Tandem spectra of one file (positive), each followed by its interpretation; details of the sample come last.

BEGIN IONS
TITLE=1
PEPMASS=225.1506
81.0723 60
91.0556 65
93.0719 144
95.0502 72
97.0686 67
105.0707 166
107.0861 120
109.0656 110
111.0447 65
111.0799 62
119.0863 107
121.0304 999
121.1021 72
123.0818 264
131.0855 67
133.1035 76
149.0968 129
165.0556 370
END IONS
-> Ion C13H21O3+, likely [M+H]+ of C13H20O3; structure open. Some main peaks are unassigned, so the spectrum may be mixed. Retention 3.1 min.

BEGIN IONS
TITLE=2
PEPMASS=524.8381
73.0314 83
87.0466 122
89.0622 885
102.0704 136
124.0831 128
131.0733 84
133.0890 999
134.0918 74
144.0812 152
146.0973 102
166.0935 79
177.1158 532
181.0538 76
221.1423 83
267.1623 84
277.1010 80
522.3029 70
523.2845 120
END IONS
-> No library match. Formula: undetermined. By mass alone: 146.0973 C10H12N+, 144.0812 C10H10N+. Retention 3.9 min.

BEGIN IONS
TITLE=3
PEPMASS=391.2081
116.0697 79
128.1065 91 C7H14NO+
131.0025 56
149.0176 51
164.1074 59 C10H14NO+
192.0992 56
193.0827 91 C6H13N2O5+
195.0879 124 C7H15O6+
212.1300 157 C11H18NO3+
223.0936 173 C7H15N2O6+
230.1380 999 C11H20NO4+
307.1667 334 C16H23N2O4+
308.1744 54
309.1469 52 C15H21N2O5+
355.1835 203
END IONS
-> Ion C17H31N2O8+, likely [M+H]+ of C17H30N2O8; structure open. Likely class: Carboxylic acids and derivatives. Estimated probability 0.88. Retention 1.5 min.
Ranked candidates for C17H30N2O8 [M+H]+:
  CC(C)CC(NCC(=O)C(O)C(O)C(O)CO)C(=O)N1CCCC1C(=O)O (in silico), p=0.17
  CCC(C)C(NCC(=O)C(O)C(O)C(O)CO)C(=O)N1CCCC1C(=O)O (in silico), p=0.03
  other, p=0.80

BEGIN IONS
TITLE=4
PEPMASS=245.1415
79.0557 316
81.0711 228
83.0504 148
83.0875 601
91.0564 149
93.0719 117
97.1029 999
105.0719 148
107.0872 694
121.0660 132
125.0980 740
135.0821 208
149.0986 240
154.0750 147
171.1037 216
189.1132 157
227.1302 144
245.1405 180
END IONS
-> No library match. Formula: undetermined. By mass alone: 83.0504 C5H7O+, 81.0711 C6H9+. Retention 3.4 min.

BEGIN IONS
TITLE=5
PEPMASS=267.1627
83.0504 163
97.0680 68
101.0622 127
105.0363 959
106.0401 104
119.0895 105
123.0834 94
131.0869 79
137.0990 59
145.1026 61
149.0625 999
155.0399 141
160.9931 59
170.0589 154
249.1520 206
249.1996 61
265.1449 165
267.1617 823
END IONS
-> Ion C12H27O4S+, likely [M+H]+ of C12H26O4S; structure open. Retention 4.0 min.

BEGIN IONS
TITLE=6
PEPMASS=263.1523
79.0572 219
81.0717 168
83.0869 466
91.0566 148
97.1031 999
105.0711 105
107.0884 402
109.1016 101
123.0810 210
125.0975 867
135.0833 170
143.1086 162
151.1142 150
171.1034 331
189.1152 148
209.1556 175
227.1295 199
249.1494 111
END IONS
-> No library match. Formula: undetermined. By mass alone: 125.0975 C8H13O+, 109.1016 C8H13+, 105.0711 C8H9+. Retention 3.4 min.

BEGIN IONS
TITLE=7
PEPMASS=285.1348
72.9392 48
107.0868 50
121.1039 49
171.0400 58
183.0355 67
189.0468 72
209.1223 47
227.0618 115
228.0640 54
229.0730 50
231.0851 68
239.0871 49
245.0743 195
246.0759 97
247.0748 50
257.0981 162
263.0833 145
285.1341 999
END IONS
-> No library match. Formula: undetermined. Precursor loses C4H8 to 229.0730. By mass alone: 107.0868 C8H11+. Retention 3.4 min.

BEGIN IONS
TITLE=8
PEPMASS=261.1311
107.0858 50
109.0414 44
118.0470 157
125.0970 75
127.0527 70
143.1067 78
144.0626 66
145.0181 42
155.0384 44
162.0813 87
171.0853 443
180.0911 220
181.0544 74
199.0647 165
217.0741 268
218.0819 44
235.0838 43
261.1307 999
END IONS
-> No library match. Formula: undetermined. By mass alone: 125.0970 C8H13O+, 107.0858 C8H11+. Retention 0.9 min.

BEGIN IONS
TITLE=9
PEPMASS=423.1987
123.0456 71 C7H7O2+
131.0017 22
139.0390 274 C7H7O3+
140.0421 32
147.0438 37
149.0109 27
165.0553 44 C9H9O3+
180.0751 22
207.0634 30
207.0957 23
221.0761 30
223.0942 999 C10H16NaO4+
224.0983 96
225.1099 426 C10H18NaO4+
226.1129 22
227.1227 22
291.0854 47 C13H16NaO6+
END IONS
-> Ion formula probably C20H32NaO8+. Likely class: Macrolides and analogues. Estimated probability 0.86. Retention 1.5 min.

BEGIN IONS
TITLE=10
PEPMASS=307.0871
65.0405 55
93.0343 119 C6H5O+
95.0612 98 C5H7N2+
96.0688 113
108.0462 121
120.0445 511 C7H6NO+ (*c1ccc(NC=O)cc1)
122.0735 89
123.0800 652 C8H11O+
124.0874 999 C6H10N3+ (*Nc1nc(C)cc(C)n1)
125.0898 61
136.0393 264 C7H6NO2+
148.0511 275 C7H6N3O+
184.0073 463 C7H6NO3S+ (*S(=O)(=O)c1ccc(NC=O)cc1)
186.0337 296 C6H8N3O2S+ (*S(=O)(=O)Nc1nc(C)cc(C)n1)
204.0447 572 C6H10N3O3S+
213.1139 128 C12H13N4+
241.1097 622 C13H13N4O+
307.0872 709 precursor
END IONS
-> [M+H]+ of C13H14N4O3S, probably Cc1cc(C)nc(NS(=O)(=O)c2ccc(NC=O)cc2)n1. Likely class: Benzene and substituted derivatives. Estimated probability 0.72. Retention 2.6 min.
Ranked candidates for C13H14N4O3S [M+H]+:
  Cc1cc(C)nc(NS(=O)(=O)c2ccc(NC=O)cc2)n1, p=0.72
  other, p=0.28

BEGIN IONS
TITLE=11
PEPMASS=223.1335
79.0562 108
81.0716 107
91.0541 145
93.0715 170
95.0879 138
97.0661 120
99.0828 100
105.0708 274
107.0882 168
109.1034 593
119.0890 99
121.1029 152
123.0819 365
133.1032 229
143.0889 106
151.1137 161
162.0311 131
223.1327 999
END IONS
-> Ion formula probably C13H19O3+. This spectrum alone may not be enough to confirm it. Some main peaks are unassigned, so the spectrum may be mixed. Retention 3.3 min.

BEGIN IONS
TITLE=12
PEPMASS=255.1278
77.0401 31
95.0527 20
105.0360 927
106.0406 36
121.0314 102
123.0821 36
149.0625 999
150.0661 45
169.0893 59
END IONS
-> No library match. Tentative formulas, best first: C11H19N4OS+ (63% of fragment height). Retention 3.9 min.

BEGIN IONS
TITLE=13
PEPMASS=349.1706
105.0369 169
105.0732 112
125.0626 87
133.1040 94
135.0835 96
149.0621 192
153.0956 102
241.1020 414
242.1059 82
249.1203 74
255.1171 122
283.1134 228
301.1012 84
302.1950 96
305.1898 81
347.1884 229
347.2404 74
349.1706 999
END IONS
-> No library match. Formula: undetermined. Retention 4.1 min.

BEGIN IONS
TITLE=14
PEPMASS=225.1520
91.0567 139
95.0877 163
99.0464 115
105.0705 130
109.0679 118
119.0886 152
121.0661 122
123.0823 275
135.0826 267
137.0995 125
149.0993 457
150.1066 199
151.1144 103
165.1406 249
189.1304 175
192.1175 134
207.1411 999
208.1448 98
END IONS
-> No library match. Formula: undetermined. Precursor loses H2O to 207.1411, 2 H2O to 189.1304. Retention 3.5 min.

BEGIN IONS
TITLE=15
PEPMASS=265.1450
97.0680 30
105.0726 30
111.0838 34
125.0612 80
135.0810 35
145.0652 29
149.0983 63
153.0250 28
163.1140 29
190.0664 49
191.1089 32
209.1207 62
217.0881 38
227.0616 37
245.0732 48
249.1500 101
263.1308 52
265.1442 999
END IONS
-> Composition C15H21O4+; not identified further. A better scan would help confirm this. Retention 3.5 min.

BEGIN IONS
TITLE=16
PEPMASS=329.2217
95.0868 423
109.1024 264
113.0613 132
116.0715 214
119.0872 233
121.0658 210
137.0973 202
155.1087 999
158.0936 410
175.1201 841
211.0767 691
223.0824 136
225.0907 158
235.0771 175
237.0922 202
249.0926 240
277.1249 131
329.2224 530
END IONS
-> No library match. Formula: undetermined. By mass alone: 137.0973 C9H13O+, 121.0658 C8H9O+, 116.0715 C5H10NO2+, 109.1024 C8H13+, 95.0868 C7H11+. Retention 3.2 min.

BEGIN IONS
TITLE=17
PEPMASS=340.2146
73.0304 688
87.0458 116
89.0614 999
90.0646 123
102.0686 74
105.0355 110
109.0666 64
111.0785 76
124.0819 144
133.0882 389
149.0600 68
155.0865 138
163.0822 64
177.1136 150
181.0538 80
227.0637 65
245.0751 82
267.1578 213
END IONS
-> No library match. Formula: undetermined. Retention 3.5 min.

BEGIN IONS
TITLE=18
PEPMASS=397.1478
140.0498 41
149.0125 57
157.0185 41
167.0696 270 C7H12NaO3+
181.0501 43 C9H9O4+
185.0431 146 C6H10NaO5+
201.0401 49 C8H9O6+
209.0804 41
234.0869 334 C11H15NaO4+•
235.0924 198
236.0975 67
251.1239 58
397.1474 999 precursor
END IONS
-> Tentatively Dihydrosyringin, COc1cc(CCCO)cc(OC)c1OC1OC(CO)C(O)C(O)C1O or a related isomer (C17H26O9, [M+Na]+). Estimated probability 0.50. Retention 2.4 min.
Ranked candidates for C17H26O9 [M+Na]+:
  Dihydrosyringin, COc1cc(CCCO)cc(OC)c1OC1OC(CO)C(O)C(O)C1O, p=0.41
  other, p=0.59

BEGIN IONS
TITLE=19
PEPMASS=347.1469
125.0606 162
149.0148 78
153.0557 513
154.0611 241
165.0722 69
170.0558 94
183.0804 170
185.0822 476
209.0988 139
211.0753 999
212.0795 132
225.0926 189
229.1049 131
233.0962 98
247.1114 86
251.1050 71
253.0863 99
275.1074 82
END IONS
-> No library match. Formula: undetermined. By mass alone: 170.0558 C6H8N3O3+, 153.0557 C8H9O3+, 125.0606 C7H9O2+. Retention 2.5 min.

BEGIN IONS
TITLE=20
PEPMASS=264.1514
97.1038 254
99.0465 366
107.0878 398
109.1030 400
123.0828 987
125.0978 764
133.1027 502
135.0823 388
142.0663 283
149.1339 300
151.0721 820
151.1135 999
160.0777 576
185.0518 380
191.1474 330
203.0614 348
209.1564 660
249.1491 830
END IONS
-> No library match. Formula: undetermined. By mass alone: 149.1339 C11H17+, 142.0663 C10H8N+, 133.1027 C10H13+. Retention 3.4 min.

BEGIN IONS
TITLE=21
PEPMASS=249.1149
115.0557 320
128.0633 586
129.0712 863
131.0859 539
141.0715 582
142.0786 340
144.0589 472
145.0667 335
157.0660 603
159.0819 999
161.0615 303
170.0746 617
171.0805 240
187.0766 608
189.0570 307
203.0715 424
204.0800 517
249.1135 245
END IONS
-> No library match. Tentative formulas, best first: C14H18ClN2+ (59% of fragment height). If right, neutral C14H17ClN2, [M+H]+. Assuming C14H18ClN2+: main product ions: 170.0746 C9H13ClN+, 144.0589 C7H11ClN+, 131.0859 C10H11+, 129.0712 C10H9+, 115.0557 C9H7+. Retention 3.1 min.

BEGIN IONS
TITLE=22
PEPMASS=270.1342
93.0703 97 C7H9+
103.0561 58
121.0649 999 C8H9O+
122.0647 59
125.0713 54
129.0237 61
136.0759 87 C8H10NO+
145.0165 46
147.0322 52
154.0869 98 C8H12NO2+
155.0000 126
155.0836 46
167.1186 81
173.0122 119
191.0228 58
195.1124 160
212.1281 107 C11H18NO3+
252.1224 213 C13H18NO4+
END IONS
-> Ion formula probably C13H20NO5+. Estimated probability 0.57. Retention 0.4 min.

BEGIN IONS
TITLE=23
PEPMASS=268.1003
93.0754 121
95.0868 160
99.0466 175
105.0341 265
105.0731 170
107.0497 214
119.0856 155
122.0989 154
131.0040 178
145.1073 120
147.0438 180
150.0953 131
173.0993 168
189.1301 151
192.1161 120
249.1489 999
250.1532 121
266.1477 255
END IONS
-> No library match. Formula: undetermined. By mass alone: 119.0856 C9H11+, 95.0868 C7H11+. Retention 3.6 min.

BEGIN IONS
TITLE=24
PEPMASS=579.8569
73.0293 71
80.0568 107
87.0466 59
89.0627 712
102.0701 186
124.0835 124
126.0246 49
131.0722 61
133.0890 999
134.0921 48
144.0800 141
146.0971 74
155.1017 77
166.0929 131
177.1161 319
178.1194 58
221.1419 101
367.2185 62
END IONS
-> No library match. Formula: undetermined. By mass alone: 146.0971 C10H12N+, 73.0293 C3H5O2+. Retention 4.0 min.

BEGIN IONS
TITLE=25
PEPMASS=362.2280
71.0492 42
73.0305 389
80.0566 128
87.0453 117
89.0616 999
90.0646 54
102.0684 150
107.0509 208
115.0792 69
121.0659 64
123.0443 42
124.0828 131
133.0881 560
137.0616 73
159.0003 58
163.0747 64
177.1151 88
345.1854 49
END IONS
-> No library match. Formula: undetermined. By mass alone: 121.0659 C8H9O+, 87.0453 C4H7O2+. Retention 3.6 min.

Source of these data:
Organism: Homo sapiens
Acquired on: maXis
Preparation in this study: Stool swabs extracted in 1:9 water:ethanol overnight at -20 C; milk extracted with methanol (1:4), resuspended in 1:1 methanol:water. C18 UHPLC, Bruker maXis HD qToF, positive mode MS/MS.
Sample metadata: clinical group: preterm infant; material: infant stool; method: C18 RP-UHPLC, positive mode, Bruker maXis
Title: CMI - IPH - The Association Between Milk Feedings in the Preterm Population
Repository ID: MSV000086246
